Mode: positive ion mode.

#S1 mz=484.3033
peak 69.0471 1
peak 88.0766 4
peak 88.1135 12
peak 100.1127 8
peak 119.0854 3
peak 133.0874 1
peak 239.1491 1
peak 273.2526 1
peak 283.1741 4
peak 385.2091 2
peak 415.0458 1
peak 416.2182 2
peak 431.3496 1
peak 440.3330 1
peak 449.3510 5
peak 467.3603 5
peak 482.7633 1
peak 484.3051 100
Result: By mass alone: 119.0854 C9H11+, 100.1127 C6H14N+, 88.0766 C4H10NO+. RT 0.8 min.

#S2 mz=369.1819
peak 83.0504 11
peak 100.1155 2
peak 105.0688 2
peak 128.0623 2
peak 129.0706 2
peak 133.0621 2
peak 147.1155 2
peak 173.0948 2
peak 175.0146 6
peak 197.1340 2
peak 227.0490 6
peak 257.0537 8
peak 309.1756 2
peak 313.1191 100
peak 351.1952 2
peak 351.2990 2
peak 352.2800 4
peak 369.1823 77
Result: Ion formula probably C21H25N2O4+. (p = 0.73). RT 0.8 min.
Peak assignments: 83.0504 C5H7O+; 313.1191 C17H17N2O4+ (loss of C4H8); 369.1823 C21H25N2O4+ (precursor)

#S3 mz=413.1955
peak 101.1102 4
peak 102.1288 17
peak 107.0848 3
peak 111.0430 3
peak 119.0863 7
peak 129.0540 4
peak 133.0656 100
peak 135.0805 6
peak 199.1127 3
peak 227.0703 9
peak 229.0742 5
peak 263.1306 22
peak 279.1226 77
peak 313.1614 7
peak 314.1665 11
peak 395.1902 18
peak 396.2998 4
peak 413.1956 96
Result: Ion C24H29O6+, likely [M+H]+ of C24H28O6; structure open. (p = 0.87). RT 0.8 min.
Peak assignments: 119.0863 C9H11+; 129.0540 C6H9O3+; 133.0656 C9H9O+; 135.0805 C9H11O+; 227.0703 C14H11O3+; 279.1226 C15H19O5+; 313.1614 C23H21O+; 314.1665 C23H22O+•; 413.1956 C24H29O6+ (precursor)

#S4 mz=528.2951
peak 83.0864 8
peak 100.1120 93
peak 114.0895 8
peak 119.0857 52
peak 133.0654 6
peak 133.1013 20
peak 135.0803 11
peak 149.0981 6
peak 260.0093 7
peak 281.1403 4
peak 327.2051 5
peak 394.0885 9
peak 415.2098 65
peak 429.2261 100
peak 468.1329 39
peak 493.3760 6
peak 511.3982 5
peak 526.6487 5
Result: By mass alone: 133.1013 C10H13+, 119.0857 C9H11+, 100.1120 C6H14N+, 83.0864 C6H11+. RT 0.8 min.

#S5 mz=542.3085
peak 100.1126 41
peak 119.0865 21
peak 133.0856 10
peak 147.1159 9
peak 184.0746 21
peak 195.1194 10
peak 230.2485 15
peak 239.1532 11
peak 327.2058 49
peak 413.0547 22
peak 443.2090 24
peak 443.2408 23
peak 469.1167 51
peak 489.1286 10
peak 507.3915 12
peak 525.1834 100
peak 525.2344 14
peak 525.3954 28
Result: By mass alone: 119.0865 C9H11+, 100.1126 C6H14N+. RT 0.8 min.

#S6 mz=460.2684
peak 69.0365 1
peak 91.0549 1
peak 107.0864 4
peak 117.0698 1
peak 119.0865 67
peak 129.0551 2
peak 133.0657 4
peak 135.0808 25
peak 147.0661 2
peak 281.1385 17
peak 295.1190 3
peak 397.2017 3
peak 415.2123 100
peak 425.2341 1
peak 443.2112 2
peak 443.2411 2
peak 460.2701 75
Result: Ion formula probably C26H38NO6+. (p = 0.59). RT 0.8 min.
Peak assignments: 119.0865 C9H11+; 135.0808 C9H11O+; 281.1385 C15H21O5+; 415.2123 C24H31O6+ (loss of C2H7N); 460.2701 C26H38NO6+ (precursor)

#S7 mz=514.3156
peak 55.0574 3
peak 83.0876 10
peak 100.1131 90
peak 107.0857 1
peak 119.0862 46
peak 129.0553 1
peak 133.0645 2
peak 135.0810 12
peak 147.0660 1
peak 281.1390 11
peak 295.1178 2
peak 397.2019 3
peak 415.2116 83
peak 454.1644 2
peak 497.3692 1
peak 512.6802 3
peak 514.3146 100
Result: By mass alone: 119.0862 C9H11+, 100.1131 C6H14N+. Candidate ion formulas, none certain: C30H44NO6+ (score 0.47, explains 82%). RT 0.8 min.

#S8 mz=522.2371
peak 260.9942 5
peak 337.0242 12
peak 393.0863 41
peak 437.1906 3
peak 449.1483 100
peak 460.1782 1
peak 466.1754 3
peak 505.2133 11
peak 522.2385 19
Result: Precursor loses NH3 to 505.2133. Candidate ion formulas, none certain: C23H40NO10S+ (score 0.52, explains 100%). Top candidate: [M+NH4]+ of C23H36O10S. If C23H40NO10S+: fragment formulas: 505.2133 C23H37O10S+, 449.1483 C19H29O10S+, 393.0863 C15H21O10S+, 337.0242 C11H13O10S+. RT 0.9 min.

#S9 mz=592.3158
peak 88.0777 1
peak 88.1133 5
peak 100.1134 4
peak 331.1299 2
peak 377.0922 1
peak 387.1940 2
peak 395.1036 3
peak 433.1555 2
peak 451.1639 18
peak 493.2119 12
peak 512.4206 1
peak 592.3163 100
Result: By mass alone: 100.1134 C6H14N+, 88.1133 C5H14N+. RT 0.9 min.

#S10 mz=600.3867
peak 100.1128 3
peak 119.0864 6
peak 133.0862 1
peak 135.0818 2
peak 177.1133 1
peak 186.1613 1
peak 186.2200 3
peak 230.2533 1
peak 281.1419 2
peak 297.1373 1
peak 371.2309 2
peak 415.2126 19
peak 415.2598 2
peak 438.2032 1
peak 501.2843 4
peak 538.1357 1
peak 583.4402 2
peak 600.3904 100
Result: By mass alone: 135.0818 C9H11O+, 119.0864 C9H11+, 100.1128 C6H14N+. RT 0.9 min.

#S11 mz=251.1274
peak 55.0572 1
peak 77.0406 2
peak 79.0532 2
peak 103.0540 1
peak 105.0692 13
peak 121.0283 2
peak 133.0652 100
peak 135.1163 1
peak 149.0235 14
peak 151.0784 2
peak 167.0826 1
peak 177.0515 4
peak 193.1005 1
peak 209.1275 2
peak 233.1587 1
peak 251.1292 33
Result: Ion C14H19O4+, likely [M+H]+ of C14H18O4; structure open. Class: Benzene and substituted derivatives. (p = 0.81). RT 0.9 min.
Peak assignments: 105.0692 C8H9+; 133.0652 C9H9O+; 149.0235 C8H5O3+; 251.1292 C14H19O4+ (precursor)

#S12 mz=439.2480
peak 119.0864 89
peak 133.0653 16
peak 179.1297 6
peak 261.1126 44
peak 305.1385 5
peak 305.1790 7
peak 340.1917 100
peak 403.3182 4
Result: Ion formula probably C27H35O5+. (p = 0.57). RT 0.9 min.
Peak assignments: 119.0864 C9H11+; 133.0653 C9H9O+; 261.1126 C15H17O4+; 305.1385 C17H21O5+

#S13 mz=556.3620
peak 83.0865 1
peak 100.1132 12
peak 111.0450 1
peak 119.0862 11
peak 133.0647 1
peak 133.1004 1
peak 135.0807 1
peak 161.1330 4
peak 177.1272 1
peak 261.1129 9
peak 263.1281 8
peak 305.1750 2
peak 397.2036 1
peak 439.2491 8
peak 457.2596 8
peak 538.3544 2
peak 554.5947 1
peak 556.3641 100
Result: Precursor loses H2O to 538.3544. Candidate ion formulas, none certain: C33H50NO6+ (score 0.87, explains 95%); C31H51NNaO6+ (score 0.08, explains 91%). If C33H50NO6+: assigned ions: 538.3544 C33H48NO5+, 457.2596 C27H37O6+, 439.2491 C27H35O5+, 397.2036 C24H29O5+, 305.1750 C18H25O4+, 263.1281 C15H19O4+, 261.1129 C15H17O4+, 177.1272 C12H17O+, 161.1330 C12H17+, 135.0807 C9H11O+, 133.0647 C9H9O+, 119.0862 C9H11+, 111.0450 C6H7O2+, 100.1132 C6H14N+, 83.0865 C6H11+. RT 0.9 min.

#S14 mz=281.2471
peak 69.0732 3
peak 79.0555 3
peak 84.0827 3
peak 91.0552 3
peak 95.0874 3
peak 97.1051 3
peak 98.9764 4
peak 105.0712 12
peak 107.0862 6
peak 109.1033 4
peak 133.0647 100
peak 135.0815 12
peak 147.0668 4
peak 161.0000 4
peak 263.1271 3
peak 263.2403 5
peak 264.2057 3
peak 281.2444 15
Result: Ion formula C18H33O2+; adduct and structure open. This scan alone may not settle the call. RT 0.9 min.

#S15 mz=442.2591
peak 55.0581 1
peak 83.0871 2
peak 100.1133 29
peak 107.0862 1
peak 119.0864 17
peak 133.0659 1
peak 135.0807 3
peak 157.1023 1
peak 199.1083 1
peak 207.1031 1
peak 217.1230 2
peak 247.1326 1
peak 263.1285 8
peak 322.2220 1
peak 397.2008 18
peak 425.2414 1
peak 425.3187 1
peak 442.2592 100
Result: Precursor loses C2H7N to 397.2008. Candidate ion formulas, none certain: C26H36NO5+ (score 0.74, explains 82%). If C26H36NO5+: fragment formulas: 397.2008 C24H29O5+, 263.1285 C15H19O4+, 217.1230 C14H17O2+, 207.1031 C12H15O3+, 135.0807 C9H11O+, 119.0864 C9H11+, 100.1133 C6H14N+. RT 0.9 min.

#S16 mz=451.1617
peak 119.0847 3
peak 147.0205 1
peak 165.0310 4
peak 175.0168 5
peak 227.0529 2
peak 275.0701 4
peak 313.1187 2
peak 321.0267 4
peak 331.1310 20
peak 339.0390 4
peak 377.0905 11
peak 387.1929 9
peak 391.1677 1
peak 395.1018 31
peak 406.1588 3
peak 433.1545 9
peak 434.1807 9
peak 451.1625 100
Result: Precursor loses C4H8 to 395.1018. Candidate ion formulas, none certain: C21H28N2O7P+ (score 0.43, explains 80%). RT 0.9 min.

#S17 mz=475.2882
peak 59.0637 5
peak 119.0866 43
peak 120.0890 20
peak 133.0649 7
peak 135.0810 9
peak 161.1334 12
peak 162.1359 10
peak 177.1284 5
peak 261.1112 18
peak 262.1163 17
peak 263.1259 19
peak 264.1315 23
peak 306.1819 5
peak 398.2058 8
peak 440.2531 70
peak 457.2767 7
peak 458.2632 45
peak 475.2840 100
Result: Precursor loses NH3 to 458.2632, H2O to 457.2767, H2O + NH3 to 440.2531. By mass alone: 161.1334 C12H17+, 119.0866 C9H11+. Candidate ion formulas, none certain: C23H40N4NaO5+ (score 0.14, explains 94%). RT 0.9 min.

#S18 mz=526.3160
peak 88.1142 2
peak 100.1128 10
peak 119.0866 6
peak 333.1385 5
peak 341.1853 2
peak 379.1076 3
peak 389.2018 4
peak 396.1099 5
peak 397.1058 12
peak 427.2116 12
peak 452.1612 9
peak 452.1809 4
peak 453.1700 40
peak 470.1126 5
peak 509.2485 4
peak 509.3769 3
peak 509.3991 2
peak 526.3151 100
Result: By mass alone: 119.0866 C9H11+, 100.1128 C6H14N+. RT 0.9 min.

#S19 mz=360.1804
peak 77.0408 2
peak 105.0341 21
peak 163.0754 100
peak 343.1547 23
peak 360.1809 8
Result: Tentatively Di(propylene glycol) dibenzoate, CC(COCC(C)OC(=O)c1ccccc1)OC(=O)c1ccccc1 or a related isomer (C20H22O5, [M+NH4]+). (p = 0.58). RT 1.0 min.
Ranked candidates for C20H22O5 [M+NH4]+: Di(propylene glycol) dibenzoate, CC(COCC(C)OC(=O)c1ccccc1)OC(=O)c1ccccc1, p=0.40; 3-(3-benzoyloxypropoxy)propyl benzoate, O=C(OCCCOCCCOC(=O)c1ccccc1)c1ccccc1, p=0.08; 2-(2-benzoyloxypropoxy)propyl benzoate, CC(COC(=O)c1ccccc1)OCC(C)OC(=O)c1ccccc1, p=0.04; 2-(1-benzoyloxypropan-2-yloxy)propyl benzoate, CC(COC(=O)c1ccccc1)OC(C)COC(=O)c1ccccc1, p=0.03; other, p=0.45
Peak assignments: 105.0341 C7H5O+; 163.0754 C10H11O2+; 343.1547 C20H23O5+ (loss of NH3); 360.1809 C20H26NO5+ (precursor)

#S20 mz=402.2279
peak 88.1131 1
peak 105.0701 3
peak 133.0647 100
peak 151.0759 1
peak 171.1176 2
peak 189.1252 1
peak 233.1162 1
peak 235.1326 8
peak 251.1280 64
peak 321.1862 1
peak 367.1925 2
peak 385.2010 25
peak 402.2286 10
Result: Ion formula probably C23H32NO5+. (p = 0.67). RT 1.0 min.
Peak assignments: 133.0647 C9H9O+; 235.1326 C14H19O3+; 251.1280 C14H19O4+; 385.2010 C23H29O5+ (loss of NH3); 402.2286 C23H32NO5+ (precursor)

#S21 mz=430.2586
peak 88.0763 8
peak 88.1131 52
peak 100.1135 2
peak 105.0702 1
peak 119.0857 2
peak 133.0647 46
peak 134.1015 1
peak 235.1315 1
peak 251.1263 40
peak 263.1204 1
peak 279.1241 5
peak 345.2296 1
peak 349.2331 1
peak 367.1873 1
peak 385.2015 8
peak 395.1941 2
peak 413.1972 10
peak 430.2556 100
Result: Precursor loses C2H7N to 385.2015. By mass alone: 88.1131 C5H14N+, 88.0763 C4H10NO+. RT 1.0 min.

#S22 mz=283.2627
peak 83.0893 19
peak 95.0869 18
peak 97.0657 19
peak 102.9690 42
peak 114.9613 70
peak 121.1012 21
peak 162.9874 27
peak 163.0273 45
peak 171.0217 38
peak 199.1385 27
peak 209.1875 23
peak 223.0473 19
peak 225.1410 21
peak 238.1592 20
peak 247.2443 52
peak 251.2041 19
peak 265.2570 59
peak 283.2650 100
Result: Ion formula C18H35O2+; adduct and structure open. Some main peaks are unassigned, so the spectrum may be mixed. RT 1.0 min.

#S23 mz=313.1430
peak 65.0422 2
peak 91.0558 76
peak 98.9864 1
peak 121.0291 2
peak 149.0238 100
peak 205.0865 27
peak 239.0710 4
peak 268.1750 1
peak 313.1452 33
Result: Likely Benzyl butyl phthalate, CCCCOC(=O)c1ccccc1C(=O)OCc1ccccc1 or a close isomer (C19H20O4, [M+H]+). Class: Benzene and substituted derivatives. (p = 0.81). RT 1.0 min.
Ranked candidates for C19H20O4 [M+H]+: Benzyl butyl phthalate, CCCCOC(=O)c1ccccc1C(=O)OCc1ccccc1, p=0.45; other, p=0.55
Peak assignments: 149.0238 C8H5O3+; 205.0865 C12H13O3+; 239.0710 C15H11O3+ (loss of C4H10O); 313.1452 C19H21O4+ (precursor)

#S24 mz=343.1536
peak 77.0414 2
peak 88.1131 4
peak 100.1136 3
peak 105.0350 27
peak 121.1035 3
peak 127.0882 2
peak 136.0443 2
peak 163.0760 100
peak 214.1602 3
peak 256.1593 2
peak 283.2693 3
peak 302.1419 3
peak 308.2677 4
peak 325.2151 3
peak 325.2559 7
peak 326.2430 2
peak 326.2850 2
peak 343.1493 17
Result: Ion formula probably C20H23O5+. This ion alone may not settle the call. (p = 0.83). RT 1.0 min.
Peak assignments: 163.0760 C10H11O2+

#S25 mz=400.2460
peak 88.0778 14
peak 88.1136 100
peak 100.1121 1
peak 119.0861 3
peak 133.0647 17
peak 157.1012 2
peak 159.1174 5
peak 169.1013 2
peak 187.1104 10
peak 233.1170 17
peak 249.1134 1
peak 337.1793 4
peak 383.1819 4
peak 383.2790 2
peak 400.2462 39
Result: Ion formula C22H35NNaO4+; adduct and structure open. This ion alone may not settle the call. RT 1.0 min.

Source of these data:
Source: Homo sapiens
Run details: material: plasma; clinical group: scleroderma with PAH; method: reversed-phase LC-MS, positive mode, QTOF; treatment: rest
Dataset: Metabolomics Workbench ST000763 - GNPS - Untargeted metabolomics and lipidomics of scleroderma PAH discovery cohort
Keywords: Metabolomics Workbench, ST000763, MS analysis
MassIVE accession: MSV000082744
